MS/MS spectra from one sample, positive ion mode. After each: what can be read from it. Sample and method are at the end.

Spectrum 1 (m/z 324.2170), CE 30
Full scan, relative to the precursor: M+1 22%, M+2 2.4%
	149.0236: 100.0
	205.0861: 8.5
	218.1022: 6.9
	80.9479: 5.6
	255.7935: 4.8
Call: C18H30NO4+; most likely C18H26O4 as [M+NH4]+. No structure assigned. RT = 0.0 min.
Peaks: 149.0236: C8H5O3+ loss of C10H25NO
Candidates for C18H26O4 [M+NH4]+, with the chance of each: 1-O-butyl 2-O-hexyl benzene-1,2-dicarboxylate, CCCCCCOC(=O)c1ccccc1C(=O)OCCCC (0.12) | none of these (0.88)

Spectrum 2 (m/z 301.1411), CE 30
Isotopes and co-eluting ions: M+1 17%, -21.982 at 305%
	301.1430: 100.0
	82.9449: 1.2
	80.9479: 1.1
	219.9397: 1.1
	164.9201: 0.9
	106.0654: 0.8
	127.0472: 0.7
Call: Composition C16H22NaO4+; not identified further. Another ion of the same compound would help confirm this. RT = 0.0 min

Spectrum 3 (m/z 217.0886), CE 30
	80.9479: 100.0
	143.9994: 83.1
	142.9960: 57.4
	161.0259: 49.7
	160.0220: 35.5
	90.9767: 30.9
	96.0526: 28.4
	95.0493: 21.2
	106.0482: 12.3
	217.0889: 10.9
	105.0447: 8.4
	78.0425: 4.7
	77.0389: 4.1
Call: Losses from the precursor: C4H8 to 161.0259. Low-mass fragments fit 95.0493 C6H7O+. No formula scored well. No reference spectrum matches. RT = 0.0 min

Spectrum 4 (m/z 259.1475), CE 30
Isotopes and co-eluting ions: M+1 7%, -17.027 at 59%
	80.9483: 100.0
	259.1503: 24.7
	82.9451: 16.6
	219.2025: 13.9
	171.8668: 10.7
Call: Tentative composition C12H23N2O2S+. Another ion of the same compound would help confirm this. RT = 0.0 min

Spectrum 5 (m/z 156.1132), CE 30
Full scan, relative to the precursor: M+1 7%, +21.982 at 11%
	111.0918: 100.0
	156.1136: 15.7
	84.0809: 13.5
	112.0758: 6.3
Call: C7H14N3O+; most likely C7H13N3O as [M+H]+. No structure assigned. RT = 0.0 min.
Peaks: 156.1136: C7H14N3O+ (precursor) | 112.0758: C6H10NO+ loss of CH4N2 | 111.0918: C6H11N2+ loss of CH3NO | 84.0809: C5H10N+ loss of C2H4N2O

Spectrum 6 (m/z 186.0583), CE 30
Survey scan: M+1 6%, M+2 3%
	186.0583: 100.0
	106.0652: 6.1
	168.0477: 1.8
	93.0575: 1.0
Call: Tentative composition C8H12NO2S+. This spectrum alone may not be enough to confirm it. RT = 0.1 min.
Peaks: 186.0583: C8H12NO2S+ (precursor) | 168.0477: C8H10NOS+ loss of H2O | 106.0652: C7H8N+ loss of CH4O2S | 93.0575: C6H7N+•

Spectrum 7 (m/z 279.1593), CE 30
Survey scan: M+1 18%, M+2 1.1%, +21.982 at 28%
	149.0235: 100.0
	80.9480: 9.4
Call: C16H23O4+; most likely C16H22O4 as [M+H]+. No structure assigned. RT = 0.1 min.
Peaks: 149.0235: C8H5O3+ loss of C8H18O
Candidates for C16H22O4 [M+H]+, with the chance of each: Dibutyl phthalate, CCCCOC(=O)c1ccccc1C(=O)OCCCC (0.44) | none of these (0.56)

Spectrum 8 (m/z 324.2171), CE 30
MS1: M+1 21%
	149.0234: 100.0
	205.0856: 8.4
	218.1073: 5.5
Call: Tentatively 2-O-(3-methylbutyl) 1-O-pentyl benzene-1,2-dicarboxylate, CCCCCOC(=O)c1ccccc1C(=O)OCCC(C)C or a related isomer (C18H26O4, [M+NH4]+). Class: Benzene and substituted derivatives. RT = 0.1 min.
Peaks: 149.0234: C8H5O3+ loss of C10H25NO

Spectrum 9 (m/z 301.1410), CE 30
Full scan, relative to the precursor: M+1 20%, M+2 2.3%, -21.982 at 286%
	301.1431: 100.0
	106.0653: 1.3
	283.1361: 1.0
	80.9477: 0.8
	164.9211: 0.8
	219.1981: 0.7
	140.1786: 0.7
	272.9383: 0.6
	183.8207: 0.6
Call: Composition C16H22NaO4+; not identified further. Another ion of the same compound would help confirm this. RT = 0.1 min

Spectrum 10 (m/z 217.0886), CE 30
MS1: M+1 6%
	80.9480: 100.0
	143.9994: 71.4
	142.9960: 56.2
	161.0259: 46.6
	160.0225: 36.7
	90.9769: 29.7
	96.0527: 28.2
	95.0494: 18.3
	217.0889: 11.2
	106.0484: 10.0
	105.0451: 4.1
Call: Losses from the precursor: C4H8 to 161.0259. Low-mass fragments fit 95.0494 C6H7O+. No formula scored well. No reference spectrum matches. RT = 0.1 min

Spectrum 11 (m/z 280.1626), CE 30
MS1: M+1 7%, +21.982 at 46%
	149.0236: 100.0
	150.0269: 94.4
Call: Composition C16H23O4+; not identified further. What was isolated is the M+1 isotope of that ion. RT = 0.1 min

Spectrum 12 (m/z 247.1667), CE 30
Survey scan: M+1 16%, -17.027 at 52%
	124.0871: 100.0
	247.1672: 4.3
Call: Tentative composition C12H19N6+. RT = 0.1 min.
Peaks: 247.1672: C12H19N6+ (precursor) | 124.0871: C6H10N3+ loss of C6H9N3

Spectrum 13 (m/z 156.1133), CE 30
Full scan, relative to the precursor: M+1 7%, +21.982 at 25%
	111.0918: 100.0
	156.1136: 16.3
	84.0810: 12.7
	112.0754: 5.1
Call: C7H14N3O+; most likely C7H13N3O as [M+H]+. No structure assigned. RT = 0.1 min.
Peaks: 156.1136: C7H14N3O+ (precursor) | 112.0754: C6H10NO+ loss of CH4N2 | 111.0918: C6H11N2+ loss of CH3NO | 84.0810: C5H10N+ loss of C2H4N2O

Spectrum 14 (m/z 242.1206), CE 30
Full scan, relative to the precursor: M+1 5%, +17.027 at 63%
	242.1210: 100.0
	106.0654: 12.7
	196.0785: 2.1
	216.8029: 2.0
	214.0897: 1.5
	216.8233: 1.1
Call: C12H20NO2S+; most likely C12H19NO2S as [M+H]+. No structure assigned. This scan alone may not settle the call. RT = 0.1 min.
Peaks: 242.1210: C12H20NO2S+ (precursor) | 214.0897: C10H16NO2S+ loss of C2H4 | 196.0785: C10H14NOS+ loss of C2H6O | 106.0654: C7H8N+ loss of C5H12O2S

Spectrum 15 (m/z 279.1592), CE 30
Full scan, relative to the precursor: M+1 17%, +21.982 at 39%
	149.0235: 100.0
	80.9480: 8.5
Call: C16H23O4+; most likely C16H22O4 as [M+H]+. No structure assigned. RT = 0.1 min.
Peaks: 149.0235: C8H5O3+ loss of C8H18O
Candidates for C16H22O4 [M+H]+, with the chance of each: Dibutyl phthalate, CCCCOC(=O)c1ccccc1C(=O)OCCCC (0.38) | Diisobutyl phthalate, CC(C)COC(=O)c1ccccc1C(=O)OCC(C)C (0.05) | Octyl hydrogen phthalate, CCCCCCCCOC(=O)c1ccccc1C(=O)O (0.04) | none of these (0.53)

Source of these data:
Species: Arabidopsis thaliana
MS platform: Thermo Q Exactive HF hybrid Orbitrap
Method: lipidomics, CSH C18, positive mode
Material: plant tissue
Project: Arabidopsis Nit1 knockout metabolomics
Accession: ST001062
